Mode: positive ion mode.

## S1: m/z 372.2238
117.0548 100 C5H9O3+
89.0599 34 C4H9O2+
133.0861 26 C6H13O3+
337.1291 21
319.1183 14
291.1234 12
161.0812 11 C7H13O4+
355.1967 10 C15H31O9+ (loss of NH3)
355.1398 10
273.1127 9
309.1342 7
245.1179 7
319.1547 6
231.1019 5
177.1125 5 C8H17O4+ (loss of C7H17NO5)
337.0921 5
301.1078 5
242.1748 4 C13H24NO3+ (loss of C2H10O6)
103.0391 4 C4H7O3+
337.1657 4
263.1282 4
301.1440 4
277.1078 4
114.0915 4
87.0443 4
227.1074 3
259.0972 3
291.0874 3
203.1070 3
217.1222 3
309.0974 3
273.1487 3
355.1019 3
ID: [M+NH4]+ of C15H30O9; a weak lead is COC(=O)COCCOCCOCCOCCOCCOCCO or something close to it. Likely class: Carboxylic acids and derivatives. (p = 0.52). RT = 3.9 min.
Possible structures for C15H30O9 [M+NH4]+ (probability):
- COC(=O)COCCOCCOCCOCCOCCOCCO: 17%
- O=C(O)CCOCCOCCOCCOCCOCCOCCO: 4%
- none of these: 79%

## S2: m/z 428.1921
185.0812 100 C9H13O4+
103.0392 17 C4H7O3+
393.1185 13
393.1570 12
375.1455 12
347.1131 9 C18H19O7+ (loss of C2H11NO2)
329.1393 8 C19H21O5+ (loss of CH9NO4)
375.1073 8
347.1506 7
365.1239 6 C18H21O8+ (loss of C2H9NO)
411.1301 6
184.0736 6
329.1024 6 C18H17O6+ (loss of C2H13NO3)
357.1344 5 C20H21O6+ (loss of H9NO3)
301.1080 5 C17H17O5+ (loss of C3H13NO4)
411.1696 5
104.1071 5
113.0599 5 C6H9O2+
301.1443 4 C18H21O4+ (loss of C2H9NO5)
319.1183 4
283.1335 4
311.1286 4
287.1284 4
125.0599 4
241.1230 3
269.1180 3
255.1014 3
257.1175 3
227.1076 3
287.0924 3
95.0494 3
273.1127 3
87.0443 3
ID: Likely formula C20H26O9 ([M+NH4]+, ion C20H30NO9+). (p = 0.83). RT = 3.8 min

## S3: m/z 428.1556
185.0812 100 C9H13O4+
393.1186 40 C19H21O9+ (loss of H2O + NH3)
393.1571 34
375.1454 33
347.1129 26 C18H19O7+ (loss of CH7NO3)
375.1076 25 C19H19O8+ (loss of 2 H2O + NH3)
329.1395 25
347.1506 23
411.1208 22
103.0391 20 C4H7O3+
329.1023 18 C18H17O6+ (loss of CH9NO4)
365.1239 18 C18H21O8+ (loss of CH5NO2)
357.1345 17
301.1077 15 C17H17O5+ (loss of C2H9NO5)
311.1281 13
301.1441 13 C18H21O4+ (loss of CH5NO6)
411.1703 12
319.1185 12 C17H19O6+ (loss of C2H7NO4)
287.1284 10 C17H19O4+ (loss of C2H7NO6)
283.1337 10 C18H19O3+ (loss of CH7NO7)
357.0971 10 C19H17O7+ (loss of H9NO3)
273.1129 10 C16H17O4+ (loss of C3H9NO6)
257.1179 9 C16H17O3+ (loss of C3H9NO7)
255.1024 9 C16H15O3+ (loss of C3H11NO7)
333.1350 9
241.1229 9 C16H17O2+ (loss of C3H9NO8)
287.0925 9 C16H15O5+ (loss of C3H11NO5)
315.1234 9 C18H19O5+ (loss of CH7NO5)
365.1622 8
285.1129 8 C17H17O4+ (loss of C2H9NO6)
215.1071 8 C14H15O2+
259.0963 8 C15H15O4+ (loss of C4H11NO6)
227.1073 8 C15H15O2+
243.1021 8 C15H15O3+ (loss of C4H11NO7)
269.1180 8 C17H17O3+ (loss of C2H9NO7)
303.1234 7 C17H19O5+ (loss of C2H7NO5)
ID: Likely formula C19H22O10 ([M+NH4]+, ion C19H26NO10+). (p = 0.89). RT = 3.8 min

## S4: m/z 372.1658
117.0548 100 C5H9O3+
89.0599 34 C4H9O2+
133.0861 25 C6H13O3+
337.1310 23
319.1200 16
291.1248 12
355.1417 12
161.0814 10 C7H13O4+
210.1494 10 C12H20NO2+ (loss of C5H6O6)
273.1140 10
355.1985 9
309.1357 8
245.1188 7
319.1564 7
301.1093 6
337.0928 6
337.1667 5
231.1021 5 C14H15O3+ (loss of C3H11NO5)
177.1128 5 C8H17O4+ (loss of C9H9NO4)
259.0969 4 C15H15O4+ (loss of C2H11NO4)
277.1092 4
301.1455 4
309.0987 4
203.1068 4 C13H15O2+ (loss of C4H11NO6)
291.0885 4
217.1226 4
273.1498 4
227.1074 4
242.1752 4
229.1228 3
217.0870 3
87.0442 3
263.1295 3
337.2148 3
249.1125 3
187.1118 3
ID: Likely formula C17H22O8 ([M+NH4]+, ion C17H26NO8+). This scan alone may not settle the call. (p = 0.93). RT = 3.8 min

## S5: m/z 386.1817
103.0391 100 C4H7O3+
117.0548 21 C5H9O3+
351.1518 17
333.1404 14
89.0599 13 C4H9O2+
351.1138 13
147.0661 10 C6H11O4+
133.0861 9 C6H13O3+
305.1443 9
333.1026 9
287.1331 9
305.1079 9
87.0442 8 C4H7O2+
191.0933 8
315.1294 7
279.1449 7 C12H23O7+ (loss of C6H5NO)
297.1599 7
369.1652 7
323.1143 7
287.0970 6
369.1250 5
369.0464 5
259.1011 5
259.1374 5
131.0705 4 C6H11O3+
215.1071 4
245.1177 4 C15H17O3+ (loss of C3H11NO5)
241.1228 4 C16H17O2+ (loss of C2H11NO6)
277.1125 4
231.1019 4
235.1209 4
269.1223 4
273.1171 4
177.1126 4
227.1071 4
217.0864 3
ID: Likely formula C18H24O8 ([M+NH4]+, ion C18H28NO8+). This scan alone may not settle the call. (p = 0.92). RT = 3.8 min

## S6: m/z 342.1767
117.0548 100 C5H9O3+
103.0391 27 C4H7O3+
113.0599 17 C6H9O2+
250.1301 17
342.1759 15 C13H28NO9+ precursor
80.0498 15
282.1339 14
307.1180 11
98.0602 10
325.1239 8
103.0755 7 C5H11O2+
208.1194 7
89.0598 6 C4H9O2+
261.1124 6
87.0443 6 C4H7O2+
289.1072 6
324.1723 5
161.0811 5 C7H13O4+ (loss of C6H15NO5)
310.1531 5
279.1228 4
267.1443 4
160.0759 3
133.0861 3
ID: Ion formula probably C13H28NO9+. (p = 0.70). RT = 3.8 min.
Possible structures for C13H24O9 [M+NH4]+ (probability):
- COC(=O)COCCOCCOCCOCCOCC(=O)O: 27%
- none of these: 73%

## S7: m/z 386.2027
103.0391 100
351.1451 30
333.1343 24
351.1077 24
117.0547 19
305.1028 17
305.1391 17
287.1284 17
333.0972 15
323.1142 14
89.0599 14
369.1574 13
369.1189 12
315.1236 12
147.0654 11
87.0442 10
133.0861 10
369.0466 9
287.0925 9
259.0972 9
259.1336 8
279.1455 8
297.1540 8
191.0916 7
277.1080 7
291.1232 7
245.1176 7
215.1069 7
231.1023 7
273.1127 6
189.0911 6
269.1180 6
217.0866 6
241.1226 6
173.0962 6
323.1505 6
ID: [M+NH4]+ of C15H28O10; a weak lead is COC(=O)COCCOCCOCCOCCOCCOCC(=O)O or something close to it. Some main peaks are unassigned, so the spectrum may be mixed. RT = 3.8 min

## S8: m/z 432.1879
89.0599 100 C4H9O2+
133.0861 70 C6H13O3+
177.1124 19 C8H17O4+
415.2542 18
87.0443 6 C4H7O2+
221.1385 3
ID: Ion formula probably C19H30NO10+. (p = 0.81). RT = 3.7 min

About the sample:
Source given for the study: Ocean Environmental Samples
MS platform: Q Exactive
Method: Q Exactive
Dataset: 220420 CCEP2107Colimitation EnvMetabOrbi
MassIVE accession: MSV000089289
